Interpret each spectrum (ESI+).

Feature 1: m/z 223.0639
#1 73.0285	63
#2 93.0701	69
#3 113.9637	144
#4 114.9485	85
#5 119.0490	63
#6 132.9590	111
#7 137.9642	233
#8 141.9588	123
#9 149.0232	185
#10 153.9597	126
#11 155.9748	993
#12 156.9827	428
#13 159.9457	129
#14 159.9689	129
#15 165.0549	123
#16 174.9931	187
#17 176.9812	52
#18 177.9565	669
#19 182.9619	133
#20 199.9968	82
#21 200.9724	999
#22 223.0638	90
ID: Fragments with one fitting formula: 93.0701 C7H9+, 73.0285 C3H5O2+. Observed at 0.0 min.

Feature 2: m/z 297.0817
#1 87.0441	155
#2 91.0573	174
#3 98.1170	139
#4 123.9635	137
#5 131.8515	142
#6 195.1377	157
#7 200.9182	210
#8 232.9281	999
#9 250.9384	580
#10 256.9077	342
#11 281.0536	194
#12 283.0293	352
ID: Reads as metal adduct ion. This scan alone may not settle the call. Confidence 0.71. Observed at 0.0 min.

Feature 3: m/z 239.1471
#1 55.9349	37
#2 59.0497	63 C3H7O+ loss of C7H16O5
#3 69.0832	28
#4 73.0287	65 C3H5O2+ loss of C7H18O4
#5 84.9600	72
#6 89.0598	999 C4H9O2+ (*CCOCCO)
#7 90.9766	152
#8 95.0856	37
#9 98.0837	27
#10 105.0337	147 C7H5O+ loss of C3H18O5
#11 120.1090	32
#12 126.9720	29
#13 133.0862	333 C6H13O3+ (*CCOCCOCCO)
#14 195.1228	233 C8H19O5+ loss of C2H4O
#15 214.9227	64
#16 217.0524	35
#17 221.1189	33
ID: Likely pentaethylene glycol, OCCOCCOCCOCCOCCO (C10H22O6, [M+H]+). Confidence 0.87. Observed at 0.1 min.
Chance of each structure for C10H22O6 [M+H]+: pentaethylene glycol, OCCOCCOCCOCCOCCO 0.87; none of these 0.13

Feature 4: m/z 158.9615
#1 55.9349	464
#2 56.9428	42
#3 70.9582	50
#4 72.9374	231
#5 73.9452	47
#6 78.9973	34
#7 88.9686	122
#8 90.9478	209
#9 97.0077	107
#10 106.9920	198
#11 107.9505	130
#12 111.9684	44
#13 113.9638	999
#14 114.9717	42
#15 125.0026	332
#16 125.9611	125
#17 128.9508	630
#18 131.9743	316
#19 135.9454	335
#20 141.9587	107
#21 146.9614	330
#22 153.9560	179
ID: Reads as inorganic or metal-containing ion. Confidence 0.80. Observed at 0.1 min.

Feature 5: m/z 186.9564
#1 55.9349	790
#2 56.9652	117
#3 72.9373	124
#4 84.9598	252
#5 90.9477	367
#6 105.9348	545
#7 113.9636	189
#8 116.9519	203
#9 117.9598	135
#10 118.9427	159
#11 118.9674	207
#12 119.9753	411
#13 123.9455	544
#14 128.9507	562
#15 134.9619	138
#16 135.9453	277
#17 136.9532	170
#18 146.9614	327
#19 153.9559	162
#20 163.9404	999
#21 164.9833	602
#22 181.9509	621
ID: Reads as inorganic or metal-containing ion. Confidence 0.80. Observed at 0.1 min.

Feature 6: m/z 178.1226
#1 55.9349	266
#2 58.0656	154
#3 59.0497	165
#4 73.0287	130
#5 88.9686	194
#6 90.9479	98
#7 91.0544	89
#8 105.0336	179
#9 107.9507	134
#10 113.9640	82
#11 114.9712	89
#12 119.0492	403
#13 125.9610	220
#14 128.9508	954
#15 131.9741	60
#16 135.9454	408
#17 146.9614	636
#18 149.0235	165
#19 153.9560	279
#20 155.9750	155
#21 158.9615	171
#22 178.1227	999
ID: Ion formula C11H16NO+; adduct and structure open. Some main peaks are unassigned, so the spectrum may be mixed. Observed at 0.1 min.

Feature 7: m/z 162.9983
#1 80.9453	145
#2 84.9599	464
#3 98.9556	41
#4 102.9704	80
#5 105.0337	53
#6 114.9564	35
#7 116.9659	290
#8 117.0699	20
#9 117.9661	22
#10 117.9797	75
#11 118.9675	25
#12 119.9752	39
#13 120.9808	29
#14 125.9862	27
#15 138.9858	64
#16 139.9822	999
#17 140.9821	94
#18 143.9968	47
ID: Reads as inorganic or metal-containing ion. This scan alone may not settle the call. Confidence 0.78. Observed at 0.1 min.

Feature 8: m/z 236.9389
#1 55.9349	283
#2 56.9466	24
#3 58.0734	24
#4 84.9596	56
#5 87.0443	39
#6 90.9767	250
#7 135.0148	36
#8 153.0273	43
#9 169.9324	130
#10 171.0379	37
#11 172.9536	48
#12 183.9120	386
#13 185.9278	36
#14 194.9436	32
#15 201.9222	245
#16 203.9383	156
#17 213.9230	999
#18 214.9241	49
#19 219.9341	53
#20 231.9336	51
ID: Reads as inorganic or metal-containing ion. Confidence 0.80. Observed at 0.1 min.

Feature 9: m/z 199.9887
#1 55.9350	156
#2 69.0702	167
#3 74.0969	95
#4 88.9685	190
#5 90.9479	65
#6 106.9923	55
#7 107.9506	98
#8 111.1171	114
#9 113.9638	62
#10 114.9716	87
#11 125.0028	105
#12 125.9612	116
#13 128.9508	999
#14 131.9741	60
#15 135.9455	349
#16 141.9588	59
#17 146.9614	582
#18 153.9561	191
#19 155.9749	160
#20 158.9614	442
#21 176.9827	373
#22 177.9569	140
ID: Reads as inorganic or metal-containing ion. Confidence 0.80. Observed at 0.1 min.

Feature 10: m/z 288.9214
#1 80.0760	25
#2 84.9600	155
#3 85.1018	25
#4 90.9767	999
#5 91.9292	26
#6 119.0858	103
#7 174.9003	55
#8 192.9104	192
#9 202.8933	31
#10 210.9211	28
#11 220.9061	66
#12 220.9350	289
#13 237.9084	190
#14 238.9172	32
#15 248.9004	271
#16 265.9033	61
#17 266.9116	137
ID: Reads as inorganic or metal-containing ion. Confidence 0.80. Observed at 0.1 min.

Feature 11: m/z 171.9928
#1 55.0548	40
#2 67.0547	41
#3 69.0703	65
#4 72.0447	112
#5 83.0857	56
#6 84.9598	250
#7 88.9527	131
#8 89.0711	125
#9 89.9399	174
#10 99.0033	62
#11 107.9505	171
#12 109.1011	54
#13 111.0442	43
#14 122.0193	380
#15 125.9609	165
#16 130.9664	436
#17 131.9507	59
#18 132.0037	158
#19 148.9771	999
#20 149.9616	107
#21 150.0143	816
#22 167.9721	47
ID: Reads as inorganic or metal-containing ion. This scan alone may not settle the call. Confidence 0.78. Observed at 0.1 min.

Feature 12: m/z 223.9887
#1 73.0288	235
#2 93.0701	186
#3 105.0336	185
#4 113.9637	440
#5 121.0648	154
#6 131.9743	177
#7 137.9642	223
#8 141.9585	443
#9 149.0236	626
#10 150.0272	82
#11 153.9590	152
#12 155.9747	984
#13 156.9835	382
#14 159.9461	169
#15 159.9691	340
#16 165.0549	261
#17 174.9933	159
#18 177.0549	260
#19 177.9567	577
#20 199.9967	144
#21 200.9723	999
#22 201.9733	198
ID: Reads as inorganic or metal-containing ion. Confidence 0.80. Observed at 0.1 min.

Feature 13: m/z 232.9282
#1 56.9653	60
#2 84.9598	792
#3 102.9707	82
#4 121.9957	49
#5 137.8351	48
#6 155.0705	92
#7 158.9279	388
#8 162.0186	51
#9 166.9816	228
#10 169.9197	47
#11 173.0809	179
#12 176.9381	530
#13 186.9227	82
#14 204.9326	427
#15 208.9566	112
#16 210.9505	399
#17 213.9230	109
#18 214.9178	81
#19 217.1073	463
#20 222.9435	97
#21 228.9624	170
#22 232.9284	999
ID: Reads as inorganic or metal-containing ion. Confidence 0.80. Observed at 0.1 min.

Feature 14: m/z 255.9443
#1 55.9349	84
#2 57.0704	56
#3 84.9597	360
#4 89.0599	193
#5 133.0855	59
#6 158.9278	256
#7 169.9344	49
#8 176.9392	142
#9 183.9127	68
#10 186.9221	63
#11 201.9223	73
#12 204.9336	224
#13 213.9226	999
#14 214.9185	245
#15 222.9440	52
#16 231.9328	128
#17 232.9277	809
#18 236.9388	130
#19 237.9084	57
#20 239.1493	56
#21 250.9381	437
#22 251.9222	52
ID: Reads as inorganic or metal-containing ion. Confidence 0.80. Observed at 0.1 min.

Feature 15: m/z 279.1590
#1 57.0704	216 C4H9+
#2 79.0542	24
#3 80.9482	41
#4 84.9595	33
#5 149.0234	999 C8H5O3+ loss of C8H18O
#6 150.0267	46
#7 167.0340	46 C8H7O4+ loss of C8H16
#8 200.9199	49
#9 213.9237	159
#10 228.9137	45
#11 231.9329	33
#12 237.9093	29
#13 254.9101	31
#14 255.9118	21
#15 256.9083	75
ID: Ion formula C16H23O4+; adduct and structure open. Class: Benzene and substituted derivatives. This scan alone may not settle the call. Confidence 0.97. Observed at 0.1 min.
Chance of each structure for C16H22O4 [M+H]+: Diisobutyl phthalate, CC(C)COC(=O)c1ccccc1C(=O)OCC(C)C 0.06; Octyl hydrogen phthalate, CCCCCCCCOC(=O)c1ccccc1C(=O)O 0.05; Dibutyl phthalate, CCCCOC(=O)c1ccccc1C(=O)OCCCC 0.03; none of these 0.86

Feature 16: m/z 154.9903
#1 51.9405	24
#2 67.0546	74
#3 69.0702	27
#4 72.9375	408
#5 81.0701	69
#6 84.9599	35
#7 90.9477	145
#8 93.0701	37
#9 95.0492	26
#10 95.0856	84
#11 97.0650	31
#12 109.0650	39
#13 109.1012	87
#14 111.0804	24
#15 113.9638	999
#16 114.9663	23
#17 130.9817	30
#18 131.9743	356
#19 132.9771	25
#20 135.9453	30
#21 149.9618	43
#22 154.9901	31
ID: Reads as inorganic or metal-containing ion. Confidence 0.80. Observed at 0.1 min.

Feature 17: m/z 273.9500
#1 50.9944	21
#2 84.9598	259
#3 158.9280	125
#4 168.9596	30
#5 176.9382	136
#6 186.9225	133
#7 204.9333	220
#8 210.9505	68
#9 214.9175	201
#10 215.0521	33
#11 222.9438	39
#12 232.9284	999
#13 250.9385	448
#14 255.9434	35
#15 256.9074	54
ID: Reads as inorganic or metal-containing ion. Confidence 0.80. Observed at 0.1 min.

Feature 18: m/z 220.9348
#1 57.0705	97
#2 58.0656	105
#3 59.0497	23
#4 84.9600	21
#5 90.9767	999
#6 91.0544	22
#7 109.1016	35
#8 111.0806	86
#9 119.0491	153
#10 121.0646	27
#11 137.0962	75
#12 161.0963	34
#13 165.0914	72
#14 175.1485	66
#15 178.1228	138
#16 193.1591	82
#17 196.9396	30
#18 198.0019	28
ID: Unassigned. Observed at 0.1 min.

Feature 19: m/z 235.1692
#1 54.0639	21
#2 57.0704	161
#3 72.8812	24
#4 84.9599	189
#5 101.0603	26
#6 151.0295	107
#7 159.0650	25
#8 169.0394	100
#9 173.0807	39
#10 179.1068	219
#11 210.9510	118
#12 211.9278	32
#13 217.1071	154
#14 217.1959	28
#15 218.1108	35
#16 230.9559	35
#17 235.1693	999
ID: [M+H]+ of C15H22O2; best candidate, uncertain: 3,5-Ditert-butyl-4-hydroxybenzaldehyde, CC(C)(C)c1cc(C=O)cc(C(C)(C)C)c1O. Observed at 0.2 min.

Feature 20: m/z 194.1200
#1 58.0657	109 C3H8N+ loss of C8H8O2
#2 59.0496	87 C3H7O+ loss of C8H9NO
#3 84.9595	37
#4 89.0598	999
#5 93.0701	41 C7H9+ loss of C4H7NO2
#6 95.0857	44 C7H11+ loss of C4H5NO2
#7 107.0703	95
#8 107.9598	37
#9 133.0860	306
#10 135.0440	354 C8H7O2+ loss of C3H9N
#11 135.1170	51 C10H15+ loss of CHNO2
#12 138.0662	90
#13 141.9707	117
#14 142.9780	87
#15 149.0125	51
#16 149.0596	39
#17 163.0388	46
#18 163.0756	97 C10H11O2+ loss of CH5N
#19 170.9733	243
#20 171.0383	37
#21 177.1634	122
#22 194.1177	895 precursor
ID: Likely formula C11H15NO2 ([M+H]+, ion C11H16NO2+). Confidence 0.85. Observed at 0.2 min.
Chance of each structure for C11H15NO2 [M+H]+: 4-[2-(methylamino)propyl]benzoic acid, CNC(C)Cc1ccc(C(=O)O)cc1 0.11; none of these 0.89

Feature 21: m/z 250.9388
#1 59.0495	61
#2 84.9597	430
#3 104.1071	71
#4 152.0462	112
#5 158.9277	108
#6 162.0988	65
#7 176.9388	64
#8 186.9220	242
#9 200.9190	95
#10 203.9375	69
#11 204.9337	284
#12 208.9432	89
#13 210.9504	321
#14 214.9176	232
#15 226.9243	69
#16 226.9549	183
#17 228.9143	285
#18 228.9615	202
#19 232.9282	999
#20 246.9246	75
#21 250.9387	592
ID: Reads as inorganic or metal-containing ion. Confidence 0.80. Observed at 0.2 min.

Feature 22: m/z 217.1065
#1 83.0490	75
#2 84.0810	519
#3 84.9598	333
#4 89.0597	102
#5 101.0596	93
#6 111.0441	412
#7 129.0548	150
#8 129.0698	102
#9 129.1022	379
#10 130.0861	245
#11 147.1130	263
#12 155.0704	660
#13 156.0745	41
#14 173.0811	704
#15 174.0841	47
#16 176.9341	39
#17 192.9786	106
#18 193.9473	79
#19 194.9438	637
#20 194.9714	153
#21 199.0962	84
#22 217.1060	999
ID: Ion formula probably C9H14N4NaO+. This scan alone may not settle the call. Observed at 0.2 min.

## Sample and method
Species: Rattus norvegicus
Acquired on: Q Exactive
Material: feces
Title: ONR RatStudy
MassIVE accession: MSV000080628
